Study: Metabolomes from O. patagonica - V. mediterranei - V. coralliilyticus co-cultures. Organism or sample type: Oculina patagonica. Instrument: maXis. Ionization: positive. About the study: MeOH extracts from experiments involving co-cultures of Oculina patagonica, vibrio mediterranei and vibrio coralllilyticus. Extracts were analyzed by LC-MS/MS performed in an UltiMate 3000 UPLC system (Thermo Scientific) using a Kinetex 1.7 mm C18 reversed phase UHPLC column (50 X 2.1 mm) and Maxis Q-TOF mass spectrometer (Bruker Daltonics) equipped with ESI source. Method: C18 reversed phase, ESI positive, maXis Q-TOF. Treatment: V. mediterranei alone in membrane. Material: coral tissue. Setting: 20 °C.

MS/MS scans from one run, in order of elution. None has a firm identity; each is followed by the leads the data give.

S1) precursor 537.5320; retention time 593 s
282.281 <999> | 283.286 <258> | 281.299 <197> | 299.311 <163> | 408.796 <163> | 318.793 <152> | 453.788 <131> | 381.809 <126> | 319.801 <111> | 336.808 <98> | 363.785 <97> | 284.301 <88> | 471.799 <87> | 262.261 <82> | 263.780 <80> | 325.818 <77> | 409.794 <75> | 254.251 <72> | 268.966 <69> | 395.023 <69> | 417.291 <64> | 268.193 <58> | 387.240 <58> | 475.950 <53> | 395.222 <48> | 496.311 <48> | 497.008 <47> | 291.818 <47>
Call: Ion formula probably C34H69N2O2+. This spectrum alone may not be enough to confirm it.

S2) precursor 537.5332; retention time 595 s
282.280 <999> <C18H36NO+> | 283.284 <332> | 299.304 <142> <C18H39N2O+> | 195.010 <133> | 408.790 <133> | 318.798 <97> | 299.075 <95> | 318.841 <93> | 280.875 <92> | 336.794 <91> | 338.816 <86> | 423.190 <84> | 354.820 <77> | 365.805 <73> | 167.994 <72> | 123.098 <70> | 217.165 <70> | 364.776 <66> | 254.257 <64> | 264.271 <64> <C18H34N+> | 426.811 <64> | 300.028 <64> | 267.033 <62> | 281.299 <62> | 285.303 <59> | 497.296 <59> | 211.031 <57> | 366.173 <57>
Call: Ion formula probably C34H69N2O2+. Confidence 0.57.
Structure candidates for C34H68N2O2 [M+H]+, most likely first: N-[2-(hexadecanoylamino)ethyl]hexadecanamide, CCCCCCCCCCCCCCCC(=O)NCCNC(=O)CCCCCCCCCCCCCCC 0.38; other 0.62

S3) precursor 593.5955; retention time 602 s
310.311 <999> <C20H40NO+> | 309.328 <273> <C20H41N2+> | 311.313 <272> | 225.046 <145> | 591.564 <128> | 368.388 <123> <C24H50NO+> | 213.065 <112> | 448.974 <107> | 461.968 <104> | 430.271 <98> | 591.365 <98> | 340.350 <84> | 363.103 <84> | 155.996 <83> | 255.007 <83> | 259.048 <81> | 353.261 <80> | 113.966 <76> | 534.369 <76> | 433.168 <75> | 359.204 <74> | 591.521 <74> | 590.374 <72> | 510.475 <71> | 424.141 <70> | 312.259 <67> | 198.188 <65> | 327.323 <65> <C21H43O2+>
Call: Ion formula probably C38H77N2O2+. Confidence 0.66.
Structure candidates for C38H76N2O2 [M+H]+, most likely first: CCCCCCCCCCCCCCCCCC(=O)NCCNC(=O)CCCCCCCCCCCCCCCCC 0.41; CC(C)CCCCCCCCCCCCCCC(=O)NCCNC(=O)CCCCCCCCCCCCCCC(C)C 0.10; other 0.49

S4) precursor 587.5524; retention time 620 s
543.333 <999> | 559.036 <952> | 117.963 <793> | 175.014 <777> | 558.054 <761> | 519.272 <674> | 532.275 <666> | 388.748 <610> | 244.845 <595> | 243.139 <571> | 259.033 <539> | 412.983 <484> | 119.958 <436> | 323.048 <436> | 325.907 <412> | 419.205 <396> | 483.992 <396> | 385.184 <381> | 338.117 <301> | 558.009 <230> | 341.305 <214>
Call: Ion formula probably C36H72N2NaO2+. Another ion of the same compound would help confirm this. Some main peaks are unassigned, so the spectrum may be mixed.

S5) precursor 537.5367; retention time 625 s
282.280 <999> <C18H36NO+> | 283.285 <268> | 299.302 <120> | 281.298 <117> | 363.784 <55> | 283.243 <47> <C21H31+> | 284.287 <35> | 453.789 <34> | 318.799 <33> | 169.997 <32> | 300.326 <29> | 363.176 <29> | 118.969 <29> | 300.299 <29> | 347.126 <28> | 426.147 <28> | 299.238 <27> | 208.917 <26> | 379.781 <26> | 385.990 <26> | 225.052 <25> | 266.080 <24> | 409.787 <24> | 535.288 <24> | 410.800 <24> | 320.786 <23> | 307.791 <23> | 321.138 <23>
Call: Tentatively N-[2-(hexadecanoylamino)ethyl]hexadecanamide, CCCCCCCCCCCCCCCC(=O)NCCNC(=O)CCCCCCCCCCCCCCC or a related isomer (C34H68N2O2, [M+H]+). Confidence 0.67.
Structure candidates for C34H68N2O2 [M+H]+, most likely first: N-[2-(hexadecanoylamino)ethyl]hexadecanamide, CCCCCCCCCCCCCCCC(=O)NCCNC(=O)CCCCCCCCCCCCCCC 0.67; other 0.33

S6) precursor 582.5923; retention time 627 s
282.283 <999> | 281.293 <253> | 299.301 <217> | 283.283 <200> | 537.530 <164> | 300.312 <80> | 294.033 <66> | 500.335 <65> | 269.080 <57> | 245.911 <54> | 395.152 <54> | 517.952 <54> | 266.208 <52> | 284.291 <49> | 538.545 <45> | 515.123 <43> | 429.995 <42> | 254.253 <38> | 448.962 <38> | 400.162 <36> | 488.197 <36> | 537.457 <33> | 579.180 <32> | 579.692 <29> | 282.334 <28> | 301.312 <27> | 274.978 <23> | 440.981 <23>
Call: Ion formula probably C36H76N3O2+. This scan alone may not settle the call. Some main peaks are unassigned, so the spectrum may be mixed.

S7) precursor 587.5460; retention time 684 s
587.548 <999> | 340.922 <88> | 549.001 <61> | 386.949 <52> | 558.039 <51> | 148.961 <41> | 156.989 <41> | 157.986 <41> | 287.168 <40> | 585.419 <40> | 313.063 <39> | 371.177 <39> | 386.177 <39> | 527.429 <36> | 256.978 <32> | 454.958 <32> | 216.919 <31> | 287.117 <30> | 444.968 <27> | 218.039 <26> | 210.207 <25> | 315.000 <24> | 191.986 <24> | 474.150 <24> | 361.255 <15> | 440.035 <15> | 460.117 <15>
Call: The ion is C36H72N2NaO2+. Another ion of the same compound would help confirm this.

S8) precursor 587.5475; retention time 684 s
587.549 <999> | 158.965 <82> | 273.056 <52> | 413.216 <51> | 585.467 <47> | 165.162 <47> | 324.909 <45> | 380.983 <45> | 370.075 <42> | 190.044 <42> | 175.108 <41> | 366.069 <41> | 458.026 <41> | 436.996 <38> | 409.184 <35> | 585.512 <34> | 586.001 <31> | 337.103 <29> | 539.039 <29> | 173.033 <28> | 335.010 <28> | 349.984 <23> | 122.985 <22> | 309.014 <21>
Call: Ion formula probably C36H72N2NaO2+. Another ion of the same compound would help confirm this.

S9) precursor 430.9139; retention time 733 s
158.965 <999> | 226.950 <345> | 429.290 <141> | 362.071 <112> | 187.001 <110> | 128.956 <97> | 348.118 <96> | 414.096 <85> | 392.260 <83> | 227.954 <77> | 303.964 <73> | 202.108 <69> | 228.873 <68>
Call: Likely inorganic or metal-containing ion. This scan alone may not settle the call. Confidence 0.78.

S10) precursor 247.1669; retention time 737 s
124.088 <999> <C6H10N3+> | 148.086 <350> <C8H10N3+> | 165.120 <199> | 125.088 <118> | 176.121 <114> | 190.106 <77> | 188.110 <76> | 204.148 <68> | 138.101 <64> | 205.109 <63> | 189.137 <62> | 179.082 <59> | 166.118 <58> | 161.110 <56> | 174.101 <55> <C10H12N3+> | 207.148 <54> | 107.060 <52> <C6H7N2+> | 184.081 <51> | 164.082 <49> | 245.107 <49> | 146.083 <48> | 162.090 <48> | 189.118 <46> | 207.115 <43> | 203.124 <40> | 146.101 <27> | 245.195 <27>
Call: The ion is C12H19N6+. This scan alone may not settle the call. Confidence 0.91.

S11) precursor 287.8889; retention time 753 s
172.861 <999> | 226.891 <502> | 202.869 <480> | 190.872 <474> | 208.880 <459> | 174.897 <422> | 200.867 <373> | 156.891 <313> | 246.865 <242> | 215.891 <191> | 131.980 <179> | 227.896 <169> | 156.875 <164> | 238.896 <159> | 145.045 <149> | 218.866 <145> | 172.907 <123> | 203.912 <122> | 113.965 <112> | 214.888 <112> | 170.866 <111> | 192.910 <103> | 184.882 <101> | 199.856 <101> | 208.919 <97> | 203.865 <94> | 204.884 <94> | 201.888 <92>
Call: Ion formula probably C4H5Cl2KNO5S+. This scan alone may not settle the call.

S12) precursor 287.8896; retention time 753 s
172.862 <999> <Cl2KO2S+> | 226.894 <515> | 190.868 <412> | 200.865 <324> | 202.873 <314> <CH2Cl2KO3S+> | 246.864 <249> <C2H2Cl2KO5S+> | 174.902 <192> | 201.866 <188> | 208.886 <175> | 214.891 <109> <C2H2Cl2KO5+> | 204.869 <100> | 156.889 <99> | 247.869 <99> | 162.884 <98> | 152.974 <97> | 179.865 <97> | 143.862 <96> | 191.877 <95> | 198.879 <90> <C2H2Cl2KO2S+> | 193.869 <89> | 197.891 <83> | 206.892 <83> | 178.895 <78> | 187.002 <78> | 222.869 <78> | 156.865 <77> | 178.876 <77> | 199.873 <69> <CHCl2KNO2S+>
Call: Ion formula probably C4H5Cl2KNO5S+. Confidence 0.74.

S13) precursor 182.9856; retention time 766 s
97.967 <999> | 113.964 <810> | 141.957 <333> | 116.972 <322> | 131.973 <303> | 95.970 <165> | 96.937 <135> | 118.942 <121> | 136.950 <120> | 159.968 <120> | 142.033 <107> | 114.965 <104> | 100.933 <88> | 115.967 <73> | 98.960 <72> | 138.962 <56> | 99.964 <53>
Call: Likely inorganic or metal-containing ion. Confidence 0.80.

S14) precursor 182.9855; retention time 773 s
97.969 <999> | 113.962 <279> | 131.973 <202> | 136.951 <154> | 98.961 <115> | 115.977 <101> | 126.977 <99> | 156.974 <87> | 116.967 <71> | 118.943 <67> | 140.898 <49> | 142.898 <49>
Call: Likely inorganic or metal-containing ion. Confidence 0.80.
